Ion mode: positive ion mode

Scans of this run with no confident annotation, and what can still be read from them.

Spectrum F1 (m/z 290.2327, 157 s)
85.0650, 171 "C5H9O+"
86.0966, 152
99.0443, 314 "C5H7O2+"
100.0758, 163
101.0599, 282 "C5H9O2+"
109.1014, 237 "C8H13+"
111.0807, 262 "C7H11O+"
123.0806, 321 "C8H11O+"
125.0964, 298 "C8H13O+"
127.0757, 273 "C7H11O2+"
127.1122, 205 "C8H15O+"
133.1014, 228 "C10H13+"
146.0605, 161
149.0600, 270
149.0963, 205 "C10H13O+"
151.1121, 222 "C10H15O+"
153.0914, 215 "C9H13O2+"
169.0861, 163
191.1071, 226
191.1435, 175 "C13H19O+"
195.1023, 436
209.1176, 196
209.1540, 999 "C13H21O2+"
219.1018, 156
227.1645, 186 "C13H23O3+"
237.1122, 668
255.1230, 398
273.1334, 162
ID: Best ion formula, uncertain: C15H32NO4+.

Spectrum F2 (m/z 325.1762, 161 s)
55.0547, 25
83.0857, 36
126.0916, 75 "C7H12NO+"
136.0760, 104 "C8H10NO+"
164.0706, 999 "C9H10NO2+"
165.0741, 102
182.0816, 662 "C9H12NO3+"
183.0849, 76
ID: C16H25N2O5+; most likely C16H24N2O5 as [M+H]+. No structure assigned. This scan alone may not settle the call.

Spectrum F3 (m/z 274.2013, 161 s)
55.0547, 268 "C4H7+"
84.0809, 274
93.0699, 240 "C7H9+"
95.0492, 520 "C6H7O+"
95.0856, 241 "C7H11+"
97.0649, 283 "C6H9O+"
99.0441, 846 "C5H7O2+"
101.0600, 311 "C5H9O2+"
107.0857, 321 "C8H11+"
109.0648, 319 "C7H9O+"
111.0806, 200 "C7H11O+"
114.0552, 213
123.0807, 260 "C8H11O+"
125.0963, 261 "C8H13O+"
126.0916, 339
135.0807, 262 "C9H11O+"
153.0913, 276
160.0604, 240 "C6H10NO4+"
165.0913, 204
176.0707, 244
181.0862, 999
193.1230, 226 "C12H17O2+"
199.0974, 293
203.1073, 233
211.1337, 346 "C12H19O3+"
221.1172, 279
239.1276, 573
241.1433, 309
ID: Best ion formula, uncertain: C14H28NO4+.

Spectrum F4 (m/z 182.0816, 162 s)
72.9374, 110
81.0701, 28
90.9477, 43
91.0542, 32
93.0699, 45 "C7H9+"
95.0492, 163 "C6H7O+"
95.0856, 63 "C7H11+"
99.0442, 32
109.1013, 38
113.9639, 999
119.0858, 94
121.1014, 59
123.0443, 207 "C7H7O2+"
123.0806, 100 "C8H11O+"
125.0600, 38
131.9745, 244
136.0761, 718 "C8H10NO+"
137.0794, 70
137.0965, 69
140.0471, 46
141.9589, 259
147.0806, 42
155.0706, 58 "C8H11O3+"
159.9692, 162
164.0706, 906 "C9H10NO2+"
165.0741, 101
165.0911, 54
169.0497, 208
ID: C9H12NO3+; most likely C9H11NO3 as [M+H]+. No structure assigned.

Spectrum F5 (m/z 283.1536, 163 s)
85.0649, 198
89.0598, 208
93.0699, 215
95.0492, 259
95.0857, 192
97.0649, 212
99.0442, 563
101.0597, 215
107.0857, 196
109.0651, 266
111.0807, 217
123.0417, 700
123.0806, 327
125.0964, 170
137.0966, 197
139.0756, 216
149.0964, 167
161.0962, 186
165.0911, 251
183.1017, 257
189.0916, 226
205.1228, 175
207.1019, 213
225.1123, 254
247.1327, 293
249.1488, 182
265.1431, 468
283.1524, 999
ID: Losses from the precursor: H2O to 265.1431, 2 H2O to 247.1327, C6H10O4 to 137.0966. Fragments with one fitting formula: 149.0964 C10H13O+, 137.0966 C9H13O+, 125.0964 C8H13O+, 123.0806 C8H11O+, 111.0807 C7H11O+, 109.0651 C7H9O+, 107.0857 C8H11+, 101.0597 C5H9O2+, 99.0442 C5H7O2+, 97.0649 C6H9O+, 95.0857 C7H11+, 95.0492 C6H7O+, 93.0699 C7H9+, 89.0598 C4H9O2+, 85.0649 C5H9O+. Possible markers: 89.0598 (polyethylene glycol unit).

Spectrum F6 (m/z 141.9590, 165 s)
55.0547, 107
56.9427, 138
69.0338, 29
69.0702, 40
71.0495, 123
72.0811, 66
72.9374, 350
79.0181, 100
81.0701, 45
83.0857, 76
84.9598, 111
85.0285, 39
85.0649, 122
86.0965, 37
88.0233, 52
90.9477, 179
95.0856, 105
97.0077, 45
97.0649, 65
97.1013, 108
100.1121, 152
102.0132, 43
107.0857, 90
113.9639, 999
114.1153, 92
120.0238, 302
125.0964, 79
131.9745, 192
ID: Likely inorganic or metal-containing ion.

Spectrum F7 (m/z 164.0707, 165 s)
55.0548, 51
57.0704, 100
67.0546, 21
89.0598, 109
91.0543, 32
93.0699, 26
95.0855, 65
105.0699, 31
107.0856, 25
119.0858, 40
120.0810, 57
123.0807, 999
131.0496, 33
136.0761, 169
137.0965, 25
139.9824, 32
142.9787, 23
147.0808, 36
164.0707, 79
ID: Ion formula C9H10NO2+; adduct and structure open. Some main peaks are unassigned, so the spectrum may be mixed.

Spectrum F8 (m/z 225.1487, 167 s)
71.0495, 365 "C4H7O+"
81.0700, 259 "C6H9+"
93.0700, 347 "C7H9+"
95.0856, 263 "C7H11+"
99.0441, 909 "C5H7O2+"
99.0805, 314 "C6H11O+"
101.0599, 347 "C5H9O2+"
105.0700, 257 "C8H9+"
107.0857, 449 "C8H11+"
109.0650, 237 "C7H9O+"
109.1014, 604 "C8H13+"
111.0806, 419 "C7H11O+"
119.0857, 423 "C9H11+"
121.1014, 522 "C9H13+"
123.0807, 848 "C8H11O+"
125.0964, 390 "C8H13O+"
127.0756, 284 "C7H11O2+"
133.1015, 343 "C10H13+"
149.0963, 688 "C10H13O+"
150.0916, 575
151.1119, 731 "C10H15O+"
161.0963, 360 "C11H13O+"
161.1327, 285 "C12H17+"
166.0865, 999
167.1069, 263 "C10H15O2+"
179.1069, 375 "C11H15O2+"
207.1383, 472 "C13H19O2+"
209.1540, 457
ID: C13H21O3+; most likely C13H20O3 as [M+H]+. No structure assigned.

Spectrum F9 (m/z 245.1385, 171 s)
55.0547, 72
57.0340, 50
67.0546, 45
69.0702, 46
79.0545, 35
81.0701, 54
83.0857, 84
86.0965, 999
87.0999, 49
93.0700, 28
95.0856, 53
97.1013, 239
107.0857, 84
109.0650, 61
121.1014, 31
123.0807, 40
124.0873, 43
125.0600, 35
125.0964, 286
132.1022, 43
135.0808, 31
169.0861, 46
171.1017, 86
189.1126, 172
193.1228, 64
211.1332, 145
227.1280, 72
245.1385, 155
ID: Fragments with one fitting formula: 171.1017 C9H15O3+, 125.0964 C8H13O+, 109.0650 C7H9O+, 107.0857 C8H11+, 97.1013 C7H13+, 95.0856 C7H11+, 86.0965 C5H12N+, 83.0857 C6H11+, 81.0701 C6H9+, 55.0547 C4H7+. Possible markers: 86.0965 (leucine or isoleucine immonium).

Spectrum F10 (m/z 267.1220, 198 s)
55.0183, 106 "C3H3O+"
99.0442, 166 "C5H7O2+"
101.0235, 218 "C4H5O3+"
105.0700, 106 "C8H9+"
107.0856, 165 "C8H11+"
109.0649, 96 "C7H9O+"
121.0649, 102 "C8H9O+"
121.1013, 102 "C9H13+"
123.0806, 117 "C8H11O+"
124.0760, 94
149.0963, 573 "C10H13O+"
153.0548, 175 "C8H9O3+"
161.0960, 95 "C11H13O+"
165.0548, 815 "C9H9O3+"
166.0581, 126
189.0914, 298 "C12H13O2+"
193.0500, 140 "C10H9O4+"
203.1071, 527 "C13H15O2+"
204.1102, 120
207.1019, 891 "C12H15O3+"
208.1053, 94
211.0603, 204 "C10H11O5+"
221.1173, 266 "C13H17O3+"
231.1017, 281 "C14H15O3+"
249.1121, 222 "C14H17O4+"
249.1483, 109
253.1187, 152
267.1215, 999 "C14H19O5+ precursor"
ID: Best ion formula, uncertain: C14H19O5+.

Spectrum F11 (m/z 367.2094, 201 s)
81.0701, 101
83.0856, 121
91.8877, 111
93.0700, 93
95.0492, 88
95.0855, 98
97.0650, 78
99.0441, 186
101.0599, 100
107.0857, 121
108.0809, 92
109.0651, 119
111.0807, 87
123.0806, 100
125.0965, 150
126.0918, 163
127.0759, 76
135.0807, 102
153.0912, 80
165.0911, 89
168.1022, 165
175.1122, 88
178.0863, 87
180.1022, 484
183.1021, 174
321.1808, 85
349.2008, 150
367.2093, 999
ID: Fragments with one fitting formula: 135.0807 C9H11O+, 127.0759 C7H11O2+, 126.0918 C7H12NO+, 125.0965 C8H13O+, 123.0806 C8H11O+, 111.0807 C7H11O+, 109.0651 C7H9O+, 108.0809 C7H10N+, 107.0857 C8H11+, 101.0599 C5H9O2+, 99.0441 C5H7O2+, 97.0650 C6H9O+, 95.0855 C7H11+, 95.0492 C6H7O+, 93.0700 C7H9+, 83.0856 C6H11+, 81.0701 C6H9+.

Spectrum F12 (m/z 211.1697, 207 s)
67.0546, 61 "C5H7+"
69.0703, 97 "C5H9+"
81.0701, 115 "C6H9+"
83.0494, 87 "C5H7O+"
83.0857, 81 "C6H11+"
93.0700, 72 "C7H9+"
95.0492, 62 "C6H7O+"
95.0856, 239 "C7H11+"
105.0337, 612
106.0370, 52
107.0857, 186 "C8H11+"
109.0650, 83 "C7H9O+"
109.1014, 692 "C8H13+"
110.1048, 58
119.0858, 202
121.1014, 106 "C9H13+"
123.0807, 91 "C8H11O+"
123.1171, 77 "C9H15+"
133.1016, 177 "C10H13+"
135.1172, 637 "C10H15+"
136.1206, 64
137.0965, 130 "C9H13O+"
149.0600, 999
150.0633, 113
151.1120, 97 "C10H15O+"
151.1484, 82 "C11H19+"
175.1485, 204 "C13H19+"
193.1593, 131 "C13H21O+"
ID: C13H23O2+; most likely C13H22O2 as [M+H]+. No structure assigned.

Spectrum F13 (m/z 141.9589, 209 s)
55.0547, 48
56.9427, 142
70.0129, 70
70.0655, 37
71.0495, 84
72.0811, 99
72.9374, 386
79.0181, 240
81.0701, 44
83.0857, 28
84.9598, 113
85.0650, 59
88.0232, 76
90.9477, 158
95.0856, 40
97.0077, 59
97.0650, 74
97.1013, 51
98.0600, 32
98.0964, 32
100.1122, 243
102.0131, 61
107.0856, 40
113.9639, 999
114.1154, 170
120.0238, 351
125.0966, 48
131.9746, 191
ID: Likely iron adduct ion: FeC3H4NO2+.

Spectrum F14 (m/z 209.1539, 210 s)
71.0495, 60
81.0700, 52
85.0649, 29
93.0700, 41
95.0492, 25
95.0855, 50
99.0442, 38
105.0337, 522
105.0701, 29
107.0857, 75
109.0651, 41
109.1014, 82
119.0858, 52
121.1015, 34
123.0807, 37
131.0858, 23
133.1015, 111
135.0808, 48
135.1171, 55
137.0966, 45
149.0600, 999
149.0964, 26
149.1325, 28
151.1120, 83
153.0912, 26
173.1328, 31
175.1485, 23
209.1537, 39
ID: C13H21O2+; most likely C13H20O2 as [M+H]+. No structure assigned. Some main peaks are unassigned, so the spectrum may be mixed.

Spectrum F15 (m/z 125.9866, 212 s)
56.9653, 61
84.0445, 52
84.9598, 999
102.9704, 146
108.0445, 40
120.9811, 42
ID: Likely calcium adduct ion: CaC3H4NO2+.

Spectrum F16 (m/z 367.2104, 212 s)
55.0548, 43 "C4H7+"
71.0494, 81 "C4H7O+"
81.0701, 45 "C6H9+"
91.8882, 61
93.0700, 59 "C7H9+"
95.0491, 58 "C6H7O+"
95.0855, 52 "C7H11+"
97.0649, 60 "C6H9O+"
99.0441, 292 "C5H7O2+"
99.0805, 47 "C6H11O+"
101.0597, 57 "C5H9O2+"
107.0857, 62 "C8H11+"
109.0650, 112 "C7H9O+"
121.0649, 43 "C8H9O+"
123.0417, 54 "C5H8NaO2+"
123.0806, 62 "C8H11O+"
125.0600, 54 "C7H9O2+"
126.0916, 43
133.1015, 41 "C10H13+"
135.0808, 44 "C9H11O+"
137.0965, 64 "C9H13O+"
149.0963, 48 "C10H13O+"
165.0910, 113 "C10H13O2+"
180.1022, 154
183.1016, 46 "C10H15O3+"
219.0055, 56
327.1674, 97
367.2092, 999 "C18H32NaO6+ precursor"
ID: Best ion formula, uncertain: C18H32NaO6+.

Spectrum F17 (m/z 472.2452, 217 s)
55.0547, 233 "C4H7+"
81.0702, 130 "C6H9+"
83.0857, 321 "C6H11+"
86.0966, 253 "C5H12N+"
93.0700, 119 "C7H9+"
107.0858, 159 "C8H11+"
121.1016, 122 "C9H13+"
123.0807, 103 "C8H11O+"
125.0964, 160 "C8H13O+"
126.0917, 398 "C7H12NO+"
133.1017, 117 "C10H13+"
135.0806, 115 "C9H11O+"
149.0964, 135 "C10H13O+"
150.0916, 117 "C9H12NO+"
157.1016, 106 "C12H13+"
166.0864, 221 "C9H12NO2+"
168.1020, 225 "C9H14NO2+"
180.1022, 925 "C10H14NO2+"
269.1284, 247 "C16H17N2O2+"
287.1392, 999 "C16H19N2O3+"
329.1500, 390 "C18H21N2O4+"
330.1337, 181 "C18H20NO5+"
345.1441, 146 "C18H21N2O5+"
346.1489, 344
347.1608, 805 "C18H23N2O5+"
348.1641, 142
412.2236, 174 "C23H30N3O4+"
472.2445, 802 "C25H34N3O6+ precursor"
ID: Best ion formula, uncertain: C25H34N3O6+.

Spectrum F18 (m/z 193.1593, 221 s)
59.0496, 34
69.0702, 35
71.0495, 46 "C4H7O+"
81.0701, 76 "C6H9+"
89.0598, 56
93.0700, 211 "C7H9+"
95.0856, 85 "C7H11+"
105.0701, 62 "C8H9+"
107.0856, 234 "C8H11+"
119.0858, 212 "C9H11+"
121.1015, 38
123.1171, 46 "C9H15+"
133.1015, 353 "C10H13+"
134.0970, 53
134.1049, 41
135.0443, 55
135.1171, 999 "C10H15+"
136.1205, 103
137.0963, 77 "C9H13O+"
141.9707, 33
142.9785, 31
147.1171, 48 "C11H15+"
170.9731, 58
175.1484, 414 "C13H19+"
176.1073, 32
176.1516, 54
182.0837, 31
193.1591, 155 "C13H21O+ precursor"
ID: C13H21O+; most likely C13H20O as [M+H]+. No structure assigned.
Ranked candidates for C13H20O [M+H]+: Ionone, CC(=O)C=CC1C(C)=CCCC1(C)C (10%) | 1-(3-methyl-6-prop-1-en-2-ylcyclohex-2-en-1-yl)propan-2-one, C=C(C)C1CCC(C)=CC1CC(C)=O (5%) | pseudoionone, CC(=O)C=CC=C(C)CCC=C(C)C (4%) | something else (81%)

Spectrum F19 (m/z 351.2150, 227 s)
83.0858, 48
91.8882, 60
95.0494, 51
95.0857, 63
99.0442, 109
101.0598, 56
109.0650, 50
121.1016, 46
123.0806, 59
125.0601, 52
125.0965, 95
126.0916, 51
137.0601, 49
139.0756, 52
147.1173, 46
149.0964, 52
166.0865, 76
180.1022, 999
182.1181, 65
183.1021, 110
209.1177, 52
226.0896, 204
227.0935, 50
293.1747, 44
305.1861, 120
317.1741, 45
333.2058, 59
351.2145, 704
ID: Best ion formula, uncertain: C18H32NaO5+. This ion alone may not settle the call. Some main peaks are unassigned, so the spectrum may be mixed.
